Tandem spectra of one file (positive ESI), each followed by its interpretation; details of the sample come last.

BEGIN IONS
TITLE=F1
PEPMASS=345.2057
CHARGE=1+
65.9482 5
81.0704 7 C6H9+
97.0653 7 C6H9O+
100.9992 5
105.0704 10 C8H9+
112.1001 16
121.0651 15 C8H9O+
173.0963 10 C12H13O+
200.0961 6
300.7728 6
302.0212 8
345.2061 100 C21H29O4+ (precursor)
END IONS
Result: Ion formula C21H29O4+; adduct and structure open. Retention time: 6.4 min.
Structure candidates, most likely first: Hydrocortisone, CC12CCC(=O)C=C1CCC1C2C(O)CC2(C)C1CCC2(O)C(=O)CO as [M+H-H2O]+ 30%; Deprodone, CC(=O)C1(O)CCC2C3CCC4=CC(=O)C=CC4(C)C3C(O)CC21C as [M+H]+ 8%; 18-Deoxyaldosterone, CC12CCC(=O)C=C1CCC1C2C2CC3(CO2)C(C(=O)CO)CCC13 as [M+H]+ 7%; CC(O)C1(O)C(=O)CC2C3CCC4=CC(=O)C=CC4(C)C3CCC21C as [M+H]+ 4%; CC12C=CC(=O)C=C1CCC1C2CCC2(CO)C(C(=O)CO)CCC12 as [M+H]+ 4%; something else 47%

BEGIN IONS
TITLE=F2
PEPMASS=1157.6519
56.0503 5 C3H6N+
58.0659 5 C3H8N+
60.0815 19 C3H10N+
67.0550 6 C5H7+
71.0737 8
79.0549 5 C6H7+
86.0970 33 C5H12N+
91.0549 5 C7H7+
93.0704 3
104.1074 100 C5H14NO+
119.0861 3
146.9816 17
531.2484 26
1151.8975 3
END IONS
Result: Ion formula probably C60H100N2NaO14P2+. Retention time: 10.1 min.

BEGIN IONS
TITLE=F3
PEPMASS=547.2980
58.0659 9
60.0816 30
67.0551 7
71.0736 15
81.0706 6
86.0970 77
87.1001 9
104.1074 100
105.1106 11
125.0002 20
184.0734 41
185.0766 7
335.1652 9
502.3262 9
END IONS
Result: By mass alone: 104.1074 C5H14NO+, 86.0970 C5H12N+, 81.0706 C6H9+, 67.0551 C5H7+, 60.0816 C3H10N+, 58.0659 C3H8N+. Retention time: 10.1 min.

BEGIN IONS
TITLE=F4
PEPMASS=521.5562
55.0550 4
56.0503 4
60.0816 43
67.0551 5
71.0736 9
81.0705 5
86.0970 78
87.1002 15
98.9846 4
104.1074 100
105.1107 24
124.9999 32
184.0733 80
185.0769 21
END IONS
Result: By mass alone: 104.1074 C5H14NO+, 86.0970 C5H12N+, 81.0705 C6H9+, 67.0551 C5H7+, 60.0816 C3H10N+. Retention time: 10.2 min.

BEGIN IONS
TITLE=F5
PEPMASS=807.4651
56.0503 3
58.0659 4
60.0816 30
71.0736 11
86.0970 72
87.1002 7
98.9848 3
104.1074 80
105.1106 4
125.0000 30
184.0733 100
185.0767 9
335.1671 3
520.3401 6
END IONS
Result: By mass alone: 104.1074 C5H14NO+, 86.0970 C5H12N+, 60.0816 C3H10N+. Retention time: 10.2 min.

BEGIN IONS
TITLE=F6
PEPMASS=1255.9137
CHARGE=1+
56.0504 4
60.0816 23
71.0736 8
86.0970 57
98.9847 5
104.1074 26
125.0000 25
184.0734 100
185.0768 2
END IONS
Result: By mass alone: 104.1074 C5H14NO+, 86.0970 C5H12N+, 60.0816 C3H10N+. Retention time: 10.8 min.

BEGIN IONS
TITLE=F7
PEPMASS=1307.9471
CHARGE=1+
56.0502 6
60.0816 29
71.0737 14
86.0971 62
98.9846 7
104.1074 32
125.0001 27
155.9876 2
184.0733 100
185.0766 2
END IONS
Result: By mass alone: 104.1074 C5H14NO+, 86.0971 C5H12N+, 60.0816 C3H10N+, 56.0502 C3H6N+. Retention time: 11.3 min.

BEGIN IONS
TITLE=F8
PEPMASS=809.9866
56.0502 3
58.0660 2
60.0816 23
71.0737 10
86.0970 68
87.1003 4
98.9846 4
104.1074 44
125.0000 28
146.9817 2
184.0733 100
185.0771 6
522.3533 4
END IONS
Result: By mass alone: 104.1074 C5H14NO+, 86.0970 C5H12N+, 60.0816 C3H10N+. Retention time: 11.3 min.

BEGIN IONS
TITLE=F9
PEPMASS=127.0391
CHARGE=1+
51.9255 3
53.0394 11 C4H5+ (loss of C2H2O3)
55.0187 16 C3H3O+ (loss of C3H4O2)
57.0344 34 C3H5O+ (loss of C3H2O2)
58.9705 3
67.9637 3
70.8916 3
71.0131 3 C3H3O2+ (loss of C3H4O)
71.0499 15 C4H7O+ (loss of C2O2)
81.0706 4
101.0475 3
127.0391 100 C6H7O3+ (precursor)
END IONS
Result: Ion formula probably C6H7O3+. Retention time: 12.2 min.

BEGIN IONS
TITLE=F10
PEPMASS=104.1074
55.9476 1
58.0659 11 C3H8N+ dimethyliminium
60.0816 28 C3H10N+ protonated trimethylamine
64.0165 2
104.1074 100 C5H14NO+ (precursor)
END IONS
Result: Likely Choline, C[N+](C)(C)CCO (C5H14NO, [M]+). Class: Organonitrogen compounds. This scan alone may not settle the call. Retention time: 13.8 min.
Structure candidates for C5H14NO [M]+, most likely first: Choline, C[N+](C)(C)CCO 84%; something else 16%

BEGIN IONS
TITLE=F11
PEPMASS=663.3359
57.0708 89 C4H9+
91.0551 4 C7H7+
142.9388 5
147.1170 6 C11H15+
151.0343 2
251.0464 7
327.0781 67 C20H11N2O3+
383.1402 30
439.2032 66 C28H27N2O3+
495.2661 83 C20H39N4O10+
543.3873 15
551.3287 4
607.3885 7
663.3348 100 C31H47N6O10+ (precursor)
END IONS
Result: Ion formula probably C31H47N6O10+. This spectrum alone may not be enough to confirm it. Retention time: 14.5 min.
Structure candidates for C31H46N6O10 [M+H]+, most likely first: CC(NC(=O)C1CCCN1C(=O)C(NC(=O)C(Cc1ccccc1)NC(=O)C(N)CCC(=O)O)C(C)O)C(=O)NC(C(=O)O)C(C)C (in silico) 12%; something else 88%

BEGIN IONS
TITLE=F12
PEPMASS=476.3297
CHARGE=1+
57.0708 77 C4H9+
82.9457 4
95.0499 15
104.8881 5
235.0519 64 C12H12O3P+
291.1147 54 C16H20O3P+
347.1779 63 C20H28O3P+
403.2398 7 C24H36O3P+ (loss of C4H11N)
459.3029 100 C28H44O3P+ (loss of NH3)
476.3258 8 C28H47NO3P+ (precursor)
END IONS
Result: [M+NH4]+ of C28H43O3P; best candidate, uncertain: bis(2,4-ditert-butylphenyl) hydrogen phosphite, CC(C)(C)c1ccc(OP(O)Oc2ccc(C(C)(C)C)cc2C(C)(C)C)c(C(C)(C)C)c1. Class: Benzene and substituted derivatives. Retention time: 15.4 min.
Structure candidates for C28H43O3P [M+NH4]+, most likely first: bis(2,4-ditert-butylphenyl) hydrogen phosphite, CC(C)(C)c1ccc(OP(O)Oc2ccc(C(C)(C)C)cc2C(C)(C)C)c(C(C)(C)C)c1 54%; something else 46%

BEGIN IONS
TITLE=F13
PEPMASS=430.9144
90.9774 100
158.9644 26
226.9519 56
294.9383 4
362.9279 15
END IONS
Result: Reads as inorganic or metal-containing ion. Retention time: 15.4 min.

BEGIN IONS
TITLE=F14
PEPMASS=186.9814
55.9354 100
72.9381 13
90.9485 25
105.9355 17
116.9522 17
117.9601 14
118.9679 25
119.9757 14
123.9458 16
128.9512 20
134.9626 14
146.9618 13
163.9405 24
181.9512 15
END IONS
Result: Reads as inorganic or metal-containing ion. Retention time: 15.7 min.

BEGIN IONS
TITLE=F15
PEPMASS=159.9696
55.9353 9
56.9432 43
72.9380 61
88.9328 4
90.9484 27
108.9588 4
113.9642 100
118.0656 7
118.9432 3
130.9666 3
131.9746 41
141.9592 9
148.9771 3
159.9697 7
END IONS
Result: Reads as inorganic or metal-containing ion. Retention time: 18.0 min.

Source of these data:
Species: Mus musculus
MS platform: Q Exactive
Preparation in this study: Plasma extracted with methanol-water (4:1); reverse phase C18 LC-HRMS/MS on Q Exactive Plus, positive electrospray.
Sample metadata: treatment: control diet; material: blood plasma; health: healthy; extract: methanol-water (4:1); strain: C57Bl/6j; method: C18 positive, Q Exactive Plus
Dataset: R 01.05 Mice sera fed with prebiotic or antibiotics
